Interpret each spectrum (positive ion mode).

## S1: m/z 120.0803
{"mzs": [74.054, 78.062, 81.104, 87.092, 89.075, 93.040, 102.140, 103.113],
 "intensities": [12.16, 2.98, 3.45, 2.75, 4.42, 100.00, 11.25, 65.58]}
Ion formula probably C8H10N+. A better scan would help confirm this. Some main peaks are unassigned, so the spectrum may be mixed. Retention 8.2 min.

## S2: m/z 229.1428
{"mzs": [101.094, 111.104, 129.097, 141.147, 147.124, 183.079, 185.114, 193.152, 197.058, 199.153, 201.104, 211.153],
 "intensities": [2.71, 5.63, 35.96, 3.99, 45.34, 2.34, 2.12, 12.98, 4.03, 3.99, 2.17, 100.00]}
Ion formula probably C12H21O4+. A better scan would help confirm this. Some main peaks are unassigned, so the spectrum may be mixed. Retention 8.3 min.

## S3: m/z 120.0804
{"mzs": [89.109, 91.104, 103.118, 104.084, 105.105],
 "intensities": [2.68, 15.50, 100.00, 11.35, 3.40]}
Ion formula probably C8H10N+. A better scan would help confirm this. Some main peaks are unassigned, so the spectrum may be mixed. Retention 8.3 min.

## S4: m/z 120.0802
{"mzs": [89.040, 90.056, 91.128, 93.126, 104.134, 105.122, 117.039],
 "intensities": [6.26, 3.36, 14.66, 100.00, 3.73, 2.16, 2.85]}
Ion formula probably C8H10N+. A better scan would help confirm this. Some main peaks are unassigned, so the spectrum may be mixed. Retention 8.3 min.

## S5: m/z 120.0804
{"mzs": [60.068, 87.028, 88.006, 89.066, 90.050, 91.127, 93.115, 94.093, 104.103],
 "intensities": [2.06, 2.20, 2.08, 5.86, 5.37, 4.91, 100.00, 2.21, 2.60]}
Ion formula probably C8H10N+. A better scan would help confirm this. Some main peaks are unassigned, so the spectrum may be mixed. Retention 8.3 min.

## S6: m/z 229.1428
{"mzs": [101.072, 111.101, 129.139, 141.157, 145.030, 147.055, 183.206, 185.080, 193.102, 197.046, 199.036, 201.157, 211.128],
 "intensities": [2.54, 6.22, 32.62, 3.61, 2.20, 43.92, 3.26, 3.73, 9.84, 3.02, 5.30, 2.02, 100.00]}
Ion formula probably C12H21O4+. A better scan would help confirm this. Some main peaks are unassigned, so the spectrum may be mixed. Retention 8.3 min.

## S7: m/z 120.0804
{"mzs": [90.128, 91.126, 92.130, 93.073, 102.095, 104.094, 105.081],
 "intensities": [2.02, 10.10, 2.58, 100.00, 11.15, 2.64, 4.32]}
Ion formula probably C8H10N+. A better scan would help confirm this. Some main peaks are unassigned, so the spectrum may be mixed. Retention 8.3 min.

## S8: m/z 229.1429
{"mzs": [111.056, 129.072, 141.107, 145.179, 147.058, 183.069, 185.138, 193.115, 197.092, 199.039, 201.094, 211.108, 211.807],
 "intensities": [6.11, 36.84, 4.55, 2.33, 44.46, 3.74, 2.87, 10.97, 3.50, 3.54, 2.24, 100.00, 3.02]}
The ion is C12H21O4+. A better scan would help confirm this. Some main peaks are unassigned, so the spectrum may be mixed. Retention 8.3 min.

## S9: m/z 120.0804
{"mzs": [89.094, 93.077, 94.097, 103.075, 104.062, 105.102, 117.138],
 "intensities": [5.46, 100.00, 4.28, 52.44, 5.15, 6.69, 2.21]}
Ion formula probably C8H10N+. A better scan would help confirm this. Some main peaks are unassigned, so the spectrum may be mixed. Retention 8.3 min.

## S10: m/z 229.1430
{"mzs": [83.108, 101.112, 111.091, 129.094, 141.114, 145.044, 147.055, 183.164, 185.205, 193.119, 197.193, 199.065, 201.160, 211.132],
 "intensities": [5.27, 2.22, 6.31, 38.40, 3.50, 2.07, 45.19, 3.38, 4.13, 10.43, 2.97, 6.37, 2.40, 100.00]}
Neutral losses: H2O to 211.132. Ion formula probably C12H21O4+. A better scan would help confirm this. Retention 8.3 min.

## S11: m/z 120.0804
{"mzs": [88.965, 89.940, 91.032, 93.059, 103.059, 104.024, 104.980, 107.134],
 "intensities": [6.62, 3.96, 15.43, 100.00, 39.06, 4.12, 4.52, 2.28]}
Ion formula probably C8H10N+. A better scan would help confirm this. Some main peaks are unassigned, so the spectrum may be mixed. Retention 8.3 min.

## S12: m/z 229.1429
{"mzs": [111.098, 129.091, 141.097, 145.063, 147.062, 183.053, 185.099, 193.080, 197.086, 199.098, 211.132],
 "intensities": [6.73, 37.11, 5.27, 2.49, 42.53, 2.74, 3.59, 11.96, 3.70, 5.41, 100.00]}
Neutral losses: H2O to 211.132. Ion formula probably C12H21O4+. A better scan would help confirm this. Retention 8.4 min.

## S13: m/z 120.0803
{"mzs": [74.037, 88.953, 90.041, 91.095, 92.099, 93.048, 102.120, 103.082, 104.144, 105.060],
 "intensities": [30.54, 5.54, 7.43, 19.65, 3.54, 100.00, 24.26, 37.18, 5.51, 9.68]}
Ion formula probably C8H10N+. A better scan would help confirm this. Some main peaks are unassigned, so the spectrum may be mixed. Retention 8.4 min.

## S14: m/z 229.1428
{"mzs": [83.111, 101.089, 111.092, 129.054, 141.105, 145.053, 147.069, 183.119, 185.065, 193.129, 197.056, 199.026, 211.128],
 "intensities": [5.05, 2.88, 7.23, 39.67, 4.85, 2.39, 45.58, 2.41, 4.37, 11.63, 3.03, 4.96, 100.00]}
Ion formula probably C12H21O4+. A better scan would help confirm this. Some main peaks are unassigned, so the spectrum may be mixed. Retention 8.4 min.

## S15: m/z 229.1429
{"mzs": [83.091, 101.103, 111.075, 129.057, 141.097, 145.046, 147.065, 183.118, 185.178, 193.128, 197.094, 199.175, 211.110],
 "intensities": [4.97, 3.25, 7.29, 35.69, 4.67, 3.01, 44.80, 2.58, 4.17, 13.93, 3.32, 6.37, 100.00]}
Ion formula probably C12H21O4+. A better scan would help confirm this. Some main peaks are unassigned, so the spectrum may be mixed. Retention 8.4 min.

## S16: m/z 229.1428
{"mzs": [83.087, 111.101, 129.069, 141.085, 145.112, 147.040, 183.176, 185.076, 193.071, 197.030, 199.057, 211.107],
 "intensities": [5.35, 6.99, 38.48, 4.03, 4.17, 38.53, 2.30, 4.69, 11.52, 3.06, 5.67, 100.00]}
Ion formula probably C12H21O4+. A better scan would help confirm this. Some main peaks are unassigned, so the spectrum may be mixed. Retention 8.4 min.

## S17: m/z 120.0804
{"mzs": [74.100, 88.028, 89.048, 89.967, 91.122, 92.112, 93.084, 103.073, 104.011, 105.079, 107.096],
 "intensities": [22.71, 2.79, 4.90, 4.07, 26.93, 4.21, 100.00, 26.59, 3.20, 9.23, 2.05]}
Ion formula probably C8H10N+. A better scan would help confirm this. Some main peaks are unassigned, so the spectrum may be mixed. Retention 8.4 min.

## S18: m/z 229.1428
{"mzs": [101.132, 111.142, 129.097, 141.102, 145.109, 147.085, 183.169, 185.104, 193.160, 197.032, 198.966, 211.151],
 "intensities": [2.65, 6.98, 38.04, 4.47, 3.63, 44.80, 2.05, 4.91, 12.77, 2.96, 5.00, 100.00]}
Ion formula probably C12H21O4+. A better scan would help confirm this. Some main peaks are unassigned, so the spectrum may be mixed. Retention 8.4 min.

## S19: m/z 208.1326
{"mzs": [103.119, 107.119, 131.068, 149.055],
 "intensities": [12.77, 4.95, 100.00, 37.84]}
Ion formula probably C12H18NO2+. A better scan would help confirm this. Some main peaks are unassigned, so the spectrum may be mixed. Retention 8.4 min.

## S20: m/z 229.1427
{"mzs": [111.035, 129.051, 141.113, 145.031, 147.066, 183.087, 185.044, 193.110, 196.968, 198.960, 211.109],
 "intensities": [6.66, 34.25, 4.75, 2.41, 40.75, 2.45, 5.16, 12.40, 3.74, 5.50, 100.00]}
The ion is C12H21O4+. A better scan would help confirm this. Some main peaks are unassigned, so the spectrum may be mixed. Retention 8.4 min.

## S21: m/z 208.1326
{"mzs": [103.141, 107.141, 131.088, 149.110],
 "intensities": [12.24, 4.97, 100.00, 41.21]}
Ion formula probably C12H18NO2+. A better scan would help confirm this. Some main peaks are unassigned, so the spectrum may be mixed. Retention 8.5 min.

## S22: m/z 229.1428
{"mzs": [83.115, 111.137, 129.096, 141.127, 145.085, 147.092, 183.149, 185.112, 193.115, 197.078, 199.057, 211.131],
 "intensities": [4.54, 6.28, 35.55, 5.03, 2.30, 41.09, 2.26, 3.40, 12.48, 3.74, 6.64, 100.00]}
Neutral losses: H2O to 211.131. Ion formula probably C12H21O4+. A better scan would help confirm this. Retention 8.5 min.

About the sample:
Organism: Homo sapiens
Instrument: LTQ Orbitrap Velos (Thermo Scientific)
Study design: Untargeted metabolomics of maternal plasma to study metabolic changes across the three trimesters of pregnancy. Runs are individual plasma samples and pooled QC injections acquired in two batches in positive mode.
Material: maternal plasma
Project: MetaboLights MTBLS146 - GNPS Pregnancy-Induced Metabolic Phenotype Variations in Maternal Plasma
Keywords: Homo sapiens
Accession: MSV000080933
